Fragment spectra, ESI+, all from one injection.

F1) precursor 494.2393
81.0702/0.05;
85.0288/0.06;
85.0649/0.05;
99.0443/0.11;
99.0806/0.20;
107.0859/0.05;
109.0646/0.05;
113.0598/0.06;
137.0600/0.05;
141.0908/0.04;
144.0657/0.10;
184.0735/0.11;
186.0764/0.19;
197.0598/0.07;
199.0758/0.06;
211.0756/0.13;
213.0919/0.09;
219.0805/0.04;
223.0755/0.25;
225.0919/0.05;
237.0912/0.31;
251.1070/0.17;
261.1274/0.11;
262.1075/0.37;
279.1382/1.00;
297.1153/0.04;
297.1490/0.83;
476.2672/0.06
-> The ion is C25H36NO9+. (p = 1.00). RT = 200 s.
Peak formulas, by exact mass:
m/z 297.1490 C19H21O3+
m/z 262.1075 C14H16NO4+
m/z 261.1274 C19H17O+
m/z 251.1070 C17H15O2+
m/z 237.0912 C16H13O2+
m/z 225.0919 C15H13O2+
m/z 223.0755 C15H11O2+
m/z 213.0919 C14H13O2+
m/z 211.0756 C14H11O2+
m/z 199.0758 C13H11O2+
m/z 197.0598 C13H9O2+
m/z 186.0764 C8H12NO4+
m/z 184.0735 C9H12O4+•
m/z 141.0908 C8H13O2+
m/z 137.0600 C8H9O2+
m/z 113.0598 C6H9O2+
m/z 109.0646 C7H9O+
m/z 107.0859 C8H11+
m/z 99.0806 C6H11O+
m/z 99.0443 C5H7O2+
m/z 85.0649 C5H9O+
m/z 85.0288 C4H5O2+
m/z 81.0702 C6H9+

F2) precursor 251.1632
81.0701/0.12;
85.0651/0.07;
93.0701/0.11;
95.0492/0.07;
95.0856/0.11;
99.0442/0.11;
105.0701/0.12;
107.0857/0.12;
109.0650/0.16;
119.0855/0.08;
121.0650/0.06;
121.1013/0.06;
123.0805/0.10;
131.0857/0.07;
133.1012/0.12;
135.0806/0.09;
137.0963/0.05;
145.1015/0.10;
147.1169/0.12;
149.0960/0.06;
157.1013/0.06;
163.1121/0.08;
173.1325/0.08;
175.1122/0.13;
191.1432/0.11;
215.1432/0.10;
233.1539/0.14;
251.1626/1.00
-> By mass alone: 173.1325 C13H17+, 163.1121 C11H15O+, 149.0960 C10H13O+, 147.1169 C11H15+, 145.1015 C11H13+, 137.0963 C9H13O+, 135.0806 C9H11O+, 133.1012 C10H13+, 131.0857 C10H11+, 123.0805 C8H11O+, 121.0650 C8H9O+, 119.0855 C9H11+, 109.0650 C7H9O+, 107.0857 C8H11+, 105.0701 C8H9+, 99.0442 C5H7O2+, 95.0856 C7H11+, 95.0492 C6H7O+, 93.0701 C7H9+, 85.0651 C5H9O+, 81.0701 C6H9+. RT = 202 s

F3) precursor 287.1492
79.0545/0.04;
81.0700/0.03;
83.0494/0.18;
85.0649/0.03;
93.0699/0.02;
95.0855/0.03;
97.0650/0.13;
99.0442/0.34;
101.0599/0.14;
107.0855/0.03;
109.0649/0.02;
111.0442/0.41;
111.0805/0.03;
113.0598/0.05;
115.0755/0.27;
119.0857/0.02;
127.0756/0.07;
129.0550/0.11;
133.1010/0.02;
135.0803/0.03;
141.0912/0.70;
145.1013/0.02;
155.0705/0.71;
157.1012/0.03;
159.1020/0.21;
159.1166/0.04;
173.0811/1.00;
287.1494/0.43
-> Best ion formula, uncertain: C14H23O6+. (p = 0.77). RT = 202 s.
Peak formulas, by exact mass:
m/z 287.1494 C14H23O6+ precursor
m/z 173.0811 C8H13O4+
m/z 159.1020 C8H15O3+
m/z 155.0705 C8H11O3+
m/z 141.0912 C8H13O2+
m/z 129.0550 C6H9O3+
m/z 127.0756 C7H11O2+
m/z 115.0755 C6H11O2+
m/z 113.0598 C6H9O2+
m/z 111.0442 C6H7O2+
m/z 101.0599 C5H9O2+
m/z 99.0442 C5H7O2+
m/z 97.0650 C6H9O+
m/z 83.0494 C5H7O+

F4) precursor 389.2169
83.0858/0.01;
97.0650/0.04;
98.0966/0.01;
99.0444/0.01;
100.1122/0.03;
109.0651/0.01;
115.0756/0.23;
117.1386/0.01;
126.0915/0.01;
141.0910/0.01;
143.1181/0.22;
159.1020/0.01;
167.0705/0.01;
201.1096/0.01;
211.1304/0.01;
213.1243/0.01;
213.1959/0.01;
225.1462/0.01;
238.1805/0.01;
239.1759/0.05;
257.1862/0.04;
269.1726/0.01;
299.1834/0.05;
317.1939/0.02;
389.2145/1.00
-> Best ion formula, uncertain: C15H29N6O6+. This scan alone may not settle the call. (p = 0.68). RT = 204 s.
Peak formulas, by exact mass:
m/z 389.2145 C15H29N6O6+ precursor
m/z 317.1939 C12H25N6O4+
m/z 299.1834 C12H23N6O3+
m/z 269.1726 C11H21N6O2+
m/z 257.1862 C13H25N2O3+
m/z 239.1759 C13H23N2O2+
m/z 213.1959 C12H25N2O+
m/z 213.1243 C10H17N2O3+
m/z 143.1181 C7H15N2O+
m/z 141.0910 C8H13O2+
m/z 126.0915 C7H12NO+
m/z 115.0756 C6H11O2+
m/z 100.1122 C6H14N+
m/z 98.0966 C6H12N+
m/z 97.0650 C6H9O+

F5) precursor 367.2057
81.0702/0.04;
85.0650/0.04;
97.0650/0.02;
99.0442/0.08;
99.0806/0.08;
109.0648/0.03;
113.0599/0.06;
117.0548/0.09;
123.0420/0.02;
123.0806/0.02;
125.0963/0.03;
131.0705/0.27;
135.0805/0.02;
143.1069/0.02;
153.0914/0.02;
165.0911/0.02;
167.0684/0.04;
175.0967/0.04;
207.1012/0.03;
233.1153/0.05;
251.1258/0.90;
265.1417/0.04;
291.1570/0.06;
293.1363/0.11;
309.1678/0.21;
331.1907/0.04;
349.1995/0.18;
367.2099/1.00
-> By mass alone: 131.0705 C6H11O3+, 117.0548 C5H9O3+, 113.0599 C6H9O2+, 99.0806 C6H11O+, 99.0442 C5H7O2+. RT = 202 s

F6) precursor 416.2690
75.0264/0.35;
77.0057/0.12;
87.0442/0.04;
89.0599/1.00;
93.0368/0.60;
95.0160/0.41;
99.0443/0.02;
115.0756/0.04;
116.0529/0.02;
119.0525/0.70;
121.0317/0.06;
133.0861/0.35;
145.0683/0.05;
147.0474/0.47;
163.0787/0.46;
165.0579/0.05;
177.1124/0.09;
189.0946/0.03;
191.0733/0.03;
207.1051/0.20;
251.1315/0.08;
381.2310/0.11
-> Neutral losses: H2O + NH3 to 381.2310. By mass alone: 133.0861 C6H13O3+, 89.0599 C4H9O2+. Possible markers: 133.0861 (polyethylene glycol unit), 89.0599 (polyethylene glycol unit). RT = 204 s

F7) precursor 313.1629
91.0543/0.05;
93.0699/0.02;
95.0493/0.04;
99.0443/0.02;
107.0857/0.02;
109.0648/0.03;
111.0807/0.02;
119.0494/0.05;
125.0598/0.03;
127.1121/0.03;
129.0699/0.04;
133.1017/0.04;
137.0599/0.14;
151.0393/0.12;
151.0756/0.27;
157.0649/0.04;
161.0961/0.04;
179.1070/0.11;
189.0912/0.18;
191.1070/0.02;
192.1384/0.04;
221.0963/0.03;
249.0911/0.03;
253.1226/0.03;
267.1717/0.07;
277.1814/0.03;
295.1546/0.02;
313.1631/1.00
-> Best ion formula, uncertain: C14H26NaO6+. The call may need more than this one scan. (p = 0.61). RT = 203 s.
Peak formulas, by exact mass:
m/z 313.1631 C14H26NaO6+ precursor
m/z 191.1070 C12H15O2+
m/z 189.0912 C12H13O2+
m/z 179.1070 C11H15O2+
m/z 161.0961 C11H13O+
m/z 157.0649 C11H9O+
m/z 151.0756 C9H11O2+
m/z 151.0393 C8H7O3+
m/z 137.0599 C8H9O2+
m/z 133.1017 C10H13+
m/z 129.0699 C10H9+
m/z 127.1121 C8H15O+
m/z 125.0598 C7H9O2+
m/z 119.0494 C8H7O+
m/z 111.0807 C7H11O+
m/z 109.0648 C7H9O+
m/z 107.0857 C8H11+
m/z 99.0443 C5H7O2+
m/z 95.0493 C6H7O+
m/z 93.0699 C7H9+
m/z 91.0543 C7H7+

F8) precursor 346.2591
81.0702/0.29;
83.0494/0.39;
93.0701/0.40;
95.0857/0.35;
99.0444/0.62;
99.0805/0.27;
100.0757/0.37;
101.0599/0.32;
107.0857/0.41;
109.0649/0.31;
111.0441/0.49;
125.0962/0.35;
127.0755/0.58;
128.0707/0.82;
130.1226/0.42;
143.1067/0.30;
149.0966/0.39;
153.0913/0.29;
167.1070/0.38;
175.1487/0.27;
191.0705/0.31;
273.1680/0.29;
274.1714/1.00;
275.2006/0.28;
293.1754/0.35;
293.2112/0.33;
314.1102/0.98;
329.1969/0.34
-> Best ion formula, uncertain: C18H36NO5+. (p = 0.78). RT = 201 s.
Peak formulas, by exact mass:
m/z 293.2112 C18H29O3+
m/z 275.2006 C18H27O2+
m/z 175.1487 C13H19+
m/z 167.1070 C10H15O2+
m/z 153.0913 C9H13O2+
m/z 149.0966 C10H13O+
m/z 143.1067 C8H15O2+
m/z 127.0755 C7H11O2+
m/z 111.0441 C6H7O2+
m/z 109.0649 C7H9O+
m/z 107.0857 C8H11+
m/z 101.0599 C5H9O2+
m/z 99.0805 C6H11O+
m/z 99.0444 C5H7O2+
m/z 95.0857 C7H11+
m/z 93.0701 C7H9+
m/z 83.0494 C5H7O+
m/z 81.0702 C6H9+

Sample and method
Study organism: Homo sapiens
Acquired on: Q Exactive
Material: surface swab
Setting: house
Extract: ethanol
Data set: Homechem LCMS data
Accession: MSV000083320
